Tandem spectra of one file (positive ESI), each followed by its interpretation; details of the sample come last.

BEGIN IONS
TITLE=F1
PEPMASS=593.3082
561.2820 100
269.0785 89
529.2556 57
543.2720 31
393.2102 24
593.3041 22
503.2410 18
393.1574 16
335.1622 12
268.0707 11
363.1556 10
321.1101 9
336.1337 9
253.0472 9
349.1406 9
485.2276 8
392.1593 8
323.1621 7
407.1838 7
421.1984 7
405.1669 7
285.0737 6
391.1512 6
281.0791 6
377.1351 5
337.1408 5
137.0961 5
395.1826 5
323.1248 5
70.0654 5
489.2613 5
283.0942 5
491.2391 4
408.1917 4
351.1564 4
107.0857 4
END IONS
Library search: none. No confident formula. Neutral losses: CH4O to 561.2820. Small ions: 137.0961 C9H13O+. RT 6.6 min.

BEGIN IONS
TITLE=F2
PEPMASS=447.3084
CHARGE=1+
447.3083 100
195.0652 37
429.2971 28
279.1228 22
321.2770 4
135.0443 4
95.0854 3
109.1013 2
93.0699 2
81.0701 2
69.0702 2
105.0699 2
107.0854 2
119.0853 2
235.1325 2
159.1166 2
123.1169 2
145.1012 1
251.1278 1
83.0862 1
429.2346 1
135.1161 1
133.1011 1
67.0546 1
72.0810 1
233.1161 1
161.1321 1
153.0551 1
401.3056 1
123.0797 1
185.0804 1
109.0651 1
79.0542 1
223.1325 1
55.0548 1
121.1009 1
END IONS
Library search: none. No confident formula. Neutral losses: H2O to 429.2971. Small ions: 109.1013 C8H13+, 95.0854 C7H11+, 93.0699 C7H9+, 81.0701 C6H9+, 69.0702 C5H9+. RT 6.6 min.

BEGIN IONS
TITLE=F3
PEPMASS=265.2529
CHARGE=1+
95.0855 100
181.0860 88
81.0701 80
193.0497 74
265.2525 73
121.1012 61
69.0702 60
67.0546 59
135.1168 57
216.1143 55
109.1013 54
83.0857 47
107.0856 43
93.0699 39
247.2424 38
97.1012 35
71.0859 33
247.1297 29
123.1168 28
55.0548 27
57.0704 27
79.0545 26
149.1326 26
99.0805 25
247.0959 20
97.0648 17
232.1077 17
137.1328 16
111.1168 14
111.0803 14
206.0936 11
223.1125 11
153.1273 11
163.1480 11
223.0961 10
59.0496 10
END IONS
Likely formula C18H34O2 ([M+H-H2O]+, ion C18H33O+). Class: Fatty Acyls. RT 6.8 min.
Peak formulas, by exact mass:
- 265.2525 = C18H33O+ precursor
- 247.2424 = C18H31+
- 163.1480 = C12H19+
- 153.1273 = C10H17O+
- 149.1326 = C11H17+
- 137.1328 = C10H17+
- 123.1168 = C9H15+
- 111.1168 = C8H15+
- 111.0803 = C7H11O+
- 109.1013 = C8H13+
- 107.0856 = C8H11+
- 99.0805 = C6H11O+
- 97.1012 = C7H13+
- 97.0648 = C6H9O+
- 95.0855 = C7H11+
- 93.0699 = C7H9+
- 83.0857 = C6H11+
- 81.0701 = C6H9+
- 79.0545 = C6H7+
- 71.0859 = C5H11+
- 69.0702 = C5H9+
- 67.0546 = C5H7+
- 59.0496 = C3H7O+
- 57.0704 = C4H9+
- 55.0548 = C4H7+

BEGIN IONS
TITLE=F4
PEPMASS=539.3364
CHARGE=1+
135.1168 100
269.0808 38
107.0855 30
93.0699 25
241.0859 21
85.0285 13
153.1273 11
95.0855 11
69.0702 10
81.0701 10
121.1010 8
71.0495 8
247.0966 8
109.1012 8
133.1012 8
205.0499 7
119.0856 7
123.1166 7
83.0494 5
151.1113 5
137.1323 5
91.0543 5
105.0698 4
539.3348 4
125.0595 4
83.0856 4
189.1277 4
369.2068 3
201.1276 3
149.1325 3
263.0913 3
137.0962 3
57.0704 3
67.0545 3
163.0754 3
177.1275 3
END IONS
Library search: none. Ranked ion formulas (unconfirmed): C33H47O6+ (100% of fragment height). Under C33H47O6+: fragment formulas: 269.0808 C16H13O4+, 247.0966 C14H15O4+, 241.0859 C15H13O3+, 205.0499 C11H9O4+, 153.1273 C10H17O+, 151.1113 C10H15O+, 137.1323 C10H17+, 123.1166 C9H15+, 119.0856 C9H11+, 109.1012 C8H13+, 107.0855 C8H11+, 105.0698 C8H9+, 95.0855 C7H11+, 93.0699 C7H9+, 91.0543 C7H7+, 85.0285 C4H5O2+, 83.0494 C5H7O+, 81.0701 C6H9+, 71.0495 C4H7O+, 69.0702 C5H9+. RT 6.8 min.

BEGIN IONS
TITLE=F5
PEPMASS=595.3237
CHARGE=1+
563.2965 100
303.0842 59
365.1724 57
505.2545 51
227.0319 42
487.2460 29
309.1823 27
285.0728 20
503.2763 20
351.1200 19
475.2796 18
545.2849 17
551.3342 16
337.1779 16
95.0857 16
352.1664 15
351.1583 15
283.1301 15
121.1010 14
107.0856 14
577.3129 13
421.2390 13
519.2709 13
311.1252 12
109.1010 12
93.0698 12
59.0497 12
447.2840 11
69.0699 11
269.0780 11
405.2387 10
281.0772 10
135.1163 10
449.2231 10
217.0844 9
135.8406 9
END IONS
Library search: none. No confident formula. Neutral losses: H2O to 577.3129, CH4O to 563.2965, CO2 to 551.3342. Small ions: 109.1010 C8H13+, 107.0856 C8H11+, 95.0857 C7H11+, 93.0698 C7H9+, 69.0699 C5H9+. RT 6.9 min.

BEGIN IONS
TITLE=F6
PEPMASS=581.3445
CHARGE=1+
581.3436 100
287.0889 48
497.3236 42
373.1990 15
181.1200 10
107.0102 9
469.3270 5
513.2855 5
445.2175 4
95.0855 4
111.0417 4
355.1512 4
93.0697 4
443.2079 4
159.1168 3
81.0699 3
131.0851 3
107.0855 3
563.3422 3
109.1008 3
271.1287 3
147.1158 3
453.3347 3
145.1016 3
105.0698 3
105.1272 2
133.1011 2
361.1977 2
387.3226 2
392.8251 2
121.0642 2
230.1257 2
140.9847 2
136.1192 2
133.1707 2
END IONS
Best ion formula, uncertain: C33H50NaO7+. RT 6.9 min.
Peak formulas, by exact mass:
- 581.3436 = C33H50NaO7+ precursor
- 497.3236 = C29H46NaO5+
- 453.3347 = C28H46NaO3+
- 387.3226 = C24H44NaO2+
- 373.1990 = C20H30NaO5+
- 361.1977 = C19H30NaO5+
- 355.1512 = C19H24NaO5+
- 287.0889 = C14H16NaO5+
- 181.1200 = C9H18NaO2+
- 159.1168 = C12H15+
- 145.1016 = C11H13+
- 131.0851 = C10H11+
- 121.0642 = C8H9O+
- 111.0417 = C4H8NaO2+
- 109.1008 = C8H13+
- 107.0855 = C8H11+
- 107.0102 = C4H4NaO2+
- 105.0698 = C8H9+
- 95.0855 = C7H11+
- 93.0697 = C7H9+
- 81.0699 = C6H9+

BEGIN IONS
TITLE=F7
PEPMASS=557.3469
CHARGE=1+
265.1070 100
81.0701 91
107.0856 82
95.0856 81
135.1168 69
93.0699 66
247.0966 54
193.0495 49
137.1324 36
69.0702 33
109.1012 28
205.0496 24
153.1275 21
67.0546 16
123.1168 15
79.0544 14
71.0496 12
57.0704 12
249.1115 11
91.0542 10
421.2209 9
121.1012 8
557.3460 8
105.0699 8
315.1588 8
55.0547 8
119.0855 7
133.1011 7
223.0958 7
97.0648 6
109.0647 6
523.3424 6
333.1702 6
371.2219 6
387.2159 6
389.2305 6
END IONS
Best ion formula, uncertain: C33H49O7+. RT 6.9 min.
Peak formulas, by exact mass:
- 557.3460 = C33H49O7+ precursor
- 421.2209 = C23H33O7+
- 387.2159 = C23H31O5+
- 371.2219 = C23H31O4+
- 333.1702 = C19H25O5+
- 315.1588 = C19H23O4+
- 265.1070 = C14H17O5+
- 249.1115 = C14H17O4+
- 247.0966 = C14H15O4+
- 223.0958 = C12H15O4+
- 205.0496 = C11H9O4+
- 193.0495 = C10H9O4+
- 153.1275 = C10H17O+
- 137.1324 = C10H17+
- 123.1168 = C9H15+
- 119.0855 = C9H11+
- 109.1012 = C8H13+
- 109.0647 = C7H9O+
- 107.0856 = C8H11+
- 105.0699 = C8H9+
- 97.0648 = C6H9O+
- 95.0856 = C7H11+
- 93.0699 = C7H9+
- 91.0542 = C7H7+
- 81.0701 = C6H9+
- 79.0544 = C6H7+
- 71.0496 = C4H7O+
- 69.0702 = C5H9+
- 67.0546 = C5H7+
- 57.0704 = C4H9+
- 55.0547 = C4H7+

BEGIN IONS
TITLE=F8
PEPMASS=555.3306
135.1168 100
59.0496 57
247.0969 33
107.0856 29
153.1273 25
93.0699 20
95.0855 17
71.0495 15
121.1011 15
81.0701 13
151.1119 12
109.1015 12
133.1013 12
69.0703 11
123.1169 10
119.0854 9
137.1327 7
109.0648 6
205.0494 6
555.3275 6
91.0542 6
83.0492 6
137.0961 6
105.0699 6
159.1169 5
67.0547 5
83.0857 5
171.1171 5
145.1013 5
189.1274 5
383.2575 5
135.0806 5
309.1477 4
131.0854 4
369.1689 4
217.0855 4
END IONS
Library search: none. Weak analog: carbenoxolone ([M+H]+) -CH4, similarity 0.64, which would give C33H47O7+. Ranked ion formulas (unconfirmed): C33H47O7+ (100% of fragment height). Small ions: 159.1169 C12H15+, 153.1273 C10H17O+, 151.1119 C10H15O+, 137.1327 C10H17+, 137.0961 C9H13O+, 123.1169 C9H15+, 119.0854 C9H11+, 109.1015 C8H13+, 109.0648 C7H9O+, 107.0856 C8H11+, 105.0699 C8H9+, 95.0855 C7H11+, 93.0699 C7H9+, 91.0542 C7H7+, 83.0492 C5H7O+, 81.0701 C6H9+, 71.0495 C4H7O+, 69.0703 C5H9+, 59.0496 C3H7O+. RT 7.0 min.

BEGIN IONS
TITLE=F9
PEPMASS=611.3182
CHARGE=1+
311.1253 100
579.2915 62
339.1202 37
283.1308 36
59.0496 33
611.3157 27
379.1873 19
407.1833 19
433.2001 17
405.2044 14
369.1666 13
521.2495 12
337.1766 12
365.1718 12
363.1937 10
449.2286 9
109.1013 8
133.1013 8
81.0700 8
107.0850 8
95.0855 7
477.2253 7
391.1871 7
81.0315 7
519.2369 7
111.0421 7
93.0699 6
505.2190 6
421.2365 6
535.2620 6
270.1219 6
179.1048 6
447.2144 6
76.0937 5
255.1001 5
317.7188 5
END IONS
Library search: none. No confident formula. Neutral losses: CH4O to 579.2915. Small ions: 109.1013 C8H13+, 107.0850 C8H11+, 95.0855 C7H11+, 93.0699 C7H9+, 81.0700 C6H9+, 59.0496 C3H7O+. RT 7.0 min.

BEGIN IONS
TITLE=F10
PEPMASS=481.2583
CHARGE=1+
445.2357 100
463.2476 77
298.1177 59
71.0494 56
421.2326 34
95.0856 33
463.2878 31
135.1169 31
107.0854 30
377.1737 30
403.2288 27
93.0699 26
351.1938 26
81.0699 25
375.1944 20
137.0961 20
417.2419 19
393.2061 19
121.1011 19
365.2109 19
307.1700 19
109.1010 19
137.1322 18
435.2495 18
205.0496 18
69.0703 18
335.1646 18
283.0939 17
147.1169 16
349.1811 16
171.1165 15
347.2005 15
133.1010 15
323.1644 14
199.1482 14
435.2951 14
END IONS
Best ion formula, uncertain: C29H37O6+. RT 7.0 min.
Peak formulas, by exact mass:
- 463.2476 = C29H35O5+
- 417.2419 = C28H33O3+
- 393.2061 = C25H29O4+
- 377.1737 = C24H25O4+
- 375.1944 = C25H27O3+
- 365.2109 = C24H29O3+
- 347.2005 = C24H27O2+
- 335.1646 = C22H23O3+
- 323.1644 = C21H23O3+
- 307.1700 = C21H23O2+
- 205.0496 = C11H9O4+
- 199.1482 = C15H19+
- 171.1165 = C13H15+
- 147.1169 = C11H15+
- 137.1322 = C10H17+
- 137.0961 = C9H13O+
- 109.1010 = C8H13+
- 107.0854 = C8H11+
- 95.0856 = C7H11+
- 93.0699 = C7H9+
- 81.0699 = C6H9+
- 71.0494 = C4H7O+
- 69.0703 = C5H9+

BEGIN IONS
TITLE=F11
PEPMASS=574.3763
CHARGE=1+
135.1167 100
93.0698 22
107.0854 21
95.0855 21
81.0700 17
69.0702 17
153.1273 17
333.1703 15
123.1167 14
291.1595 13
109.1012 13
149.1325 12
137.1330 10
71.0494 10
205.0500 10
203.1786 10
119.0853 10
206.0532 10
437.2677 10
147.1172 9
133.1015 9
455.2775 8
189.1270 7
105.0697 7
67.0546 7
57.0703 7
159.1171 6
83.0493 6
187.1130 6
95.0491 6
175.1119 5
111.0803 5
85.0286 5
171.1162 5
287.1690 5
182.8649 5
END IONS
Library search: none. No confident formula. Small ions: 159.1171 C12H15+, 153.1273 C10H17O+, 149.1325 C11H17+, 147.1172 C11H15+, 137.1330 C10H17+, 123.1167 C9H15+, 119.0853 C9H11+, 111.0803 C7H11O+, 109.1012 C8H13+, 107.0854 C8H11+, 105.0697 C8H9+, 95.0855 C7H11+, 95.0491 C6H7O+, 93.0698 C7H9+, 85.0286 C4H5O2+, 83.0493 C5H7O+, 81.0700 C6H9+, 71.0494 C4H7O+, 69.0702 C5H9+, 67.0546 C5H7+, 57.0703 C4H9+. RT 7.2 min.

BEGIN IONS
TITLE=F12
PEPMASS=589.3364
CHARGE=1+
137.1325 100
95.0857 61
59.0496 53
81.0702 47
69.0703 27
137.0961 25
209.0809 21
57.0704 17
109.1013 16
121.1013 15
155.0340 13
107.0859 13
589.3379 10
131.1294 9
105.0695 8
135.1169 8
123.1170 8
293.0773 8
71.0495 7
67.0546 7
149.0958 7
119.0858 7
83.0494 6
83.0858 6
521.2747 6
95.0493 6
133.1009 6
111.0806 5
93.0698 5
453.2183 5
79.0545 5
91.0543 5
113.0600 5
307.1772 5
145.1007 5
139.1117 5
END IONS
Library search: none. Ranked ion formulas (unconfirmed): C33H49O9+ (89% of fragment height). Small ions: 155.0340 C7H7O4+, 149.0958 C10H13O+, 137.1325 C10H17+, 137.0961 C9H13O+, 131.1294 C5H15N4+, 123.1170 C9H15+, 119.0858 C9H11+, 111.0806 C7H11O+, 109.1013 C8H13+, 107.0859 C8H11+, 105.0695 C8H9+, 95.0857 C7H11+, 95.0493 C6H7O+, 93.0698 C7H9+, 91.0543 C7H7+, 83.0858 C6H11+, 83.0494 C5H7O+, 81.0702 C6H9+, 79.0545 C6H7+, 71.0495 C4H7O+, 69.0703 C5H9+, 67.0546 C5H7+, 59.0496 C3H7O+. RT 7.2 min.

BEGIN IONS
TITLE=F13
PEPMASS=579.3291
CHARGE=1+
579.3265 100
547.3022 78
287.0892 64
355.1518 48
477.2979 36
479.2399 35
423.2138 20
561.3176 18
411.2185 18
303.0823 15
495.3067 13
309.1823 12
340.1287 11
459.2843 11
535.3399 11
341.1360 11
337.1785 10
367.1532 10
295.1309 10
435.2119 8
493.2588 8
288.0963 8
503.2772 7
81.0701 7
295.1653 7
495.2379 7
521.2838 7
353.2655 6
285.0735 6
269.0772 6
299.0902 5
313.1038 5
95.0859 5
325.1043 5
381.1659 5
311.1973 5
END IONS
Best ion formula, uncertain: C33H48NaO7+. RT 7.2 min.
Peak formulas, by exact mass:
- 579.3265 = C33H48NaO7+ precursor
- 561.3176 = C33H46NaO6+
- 547.3022 = C32H44NaO6+
- 535.3399 = C32H48NaO5+
- 503.2772 = C30H40NaO5+
- 495.3067 = C29H44NaO5+
- 479.2399 = C27H36NaO6+
- 477.2979 = C29H42NaO4+
- 423.2138 = C24H32NaO5+
- 367.1532 = C22H23O5+
- 355.1518 = C19H24NaO5+
- 353.2655 = C19H38NaO4+
- 341.1360 = C18H22NaO5+
- 340.1287 = C18H21NaO5+•
- 337.1785 = C20H26NaO3+
- 325.1043 = C17H18NaO5+
- 313.1038 = C16H18NaO5+
- 311.1973 = C19H28NaO2+
- 309.1823 = C19H26NaO2+
- 295.1309 = C17H20NaO3+
- 288.0963 = C14H17NaO5+•
- 287.0892 = C14H16NaO5+
- 285.0735 = C14H14NaO5+
- 95.0859 = C7H11+
- 81.0701 = C6H9+

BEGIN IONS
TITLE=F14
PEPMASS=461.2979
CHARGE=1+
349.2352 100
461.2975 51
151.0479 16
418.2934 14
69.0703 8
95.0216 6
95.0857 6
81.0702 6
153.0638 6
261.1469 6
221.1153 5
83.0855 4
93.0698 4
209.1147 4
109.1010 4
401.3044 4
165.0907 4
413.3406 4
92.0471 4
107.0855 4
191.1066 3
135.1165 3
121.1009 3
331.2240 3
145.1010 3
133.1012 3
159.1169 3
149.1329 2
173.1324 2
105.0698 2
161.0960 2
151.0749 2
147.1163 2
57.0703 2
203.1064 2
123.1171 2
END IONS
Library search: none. No confident formula. Small ions: 95.0857 C7H11+, 81.0702 C6H9+, 69.0703 C5H9+. RT 7.3 min.

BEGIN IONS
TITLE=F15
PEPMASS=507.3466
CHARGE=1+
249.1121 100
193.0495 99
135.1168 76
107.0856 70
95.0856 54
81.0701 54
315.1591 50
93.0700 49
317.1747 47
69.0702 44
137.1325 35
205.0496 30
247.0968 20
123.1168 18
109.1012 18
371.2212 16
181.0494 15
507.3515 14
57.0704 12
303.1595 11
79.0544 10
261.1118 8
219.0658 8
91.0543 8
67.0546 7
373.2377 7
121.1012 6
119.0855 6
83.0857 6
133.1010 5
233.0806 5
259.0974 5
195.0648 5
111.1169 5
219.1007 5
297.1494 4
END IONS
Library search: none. Ranked ion formulas (unconfirmed): C33H47O4+ (97% of fragment height). Under C33H47O4+: main product ions: 373.2377 C23H33O4+, 371.2212 C23H31O4+, 317.1747 C19H25O4+, 315.1591 C19H23O4+, 303.1595 C18H23O4+, 297.1494 C19H21O3+, 261.1118 C15H17O4+, 259.0974 C15H15O4+, 249.1121 C14H17O4+, 247.0968 C14H15O4+, 233.0806 C13H13O4+, 219.1007 C13H15O3+, 219.0658 C12H11O4+, 205.0496 C11H9O4+, 195.0648 C10H11O4+, 193.0495 C10H9O4+, 181.0494 C9H9O4+, 137.1325 C10H17+, 123.1168 C9H15+, 119.0855 C9H11+, 111.1169 C8H15+, 109.1012 C8H13+, 107.0856 C8H11+, 95.0856 C7H11+, 93.0700 C7H9+, 91.0543 C7H7+, 83.0857 C6H11+, 81.0701 C6H9+, 79.0544 C6H7+, 69.0702 C5H9+, 67.0546 C5H7+, 57.0704 C4H9+. RT 7.3 min.

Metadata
Source given for the study: environmental samples
MS platform: Q Exactive
Study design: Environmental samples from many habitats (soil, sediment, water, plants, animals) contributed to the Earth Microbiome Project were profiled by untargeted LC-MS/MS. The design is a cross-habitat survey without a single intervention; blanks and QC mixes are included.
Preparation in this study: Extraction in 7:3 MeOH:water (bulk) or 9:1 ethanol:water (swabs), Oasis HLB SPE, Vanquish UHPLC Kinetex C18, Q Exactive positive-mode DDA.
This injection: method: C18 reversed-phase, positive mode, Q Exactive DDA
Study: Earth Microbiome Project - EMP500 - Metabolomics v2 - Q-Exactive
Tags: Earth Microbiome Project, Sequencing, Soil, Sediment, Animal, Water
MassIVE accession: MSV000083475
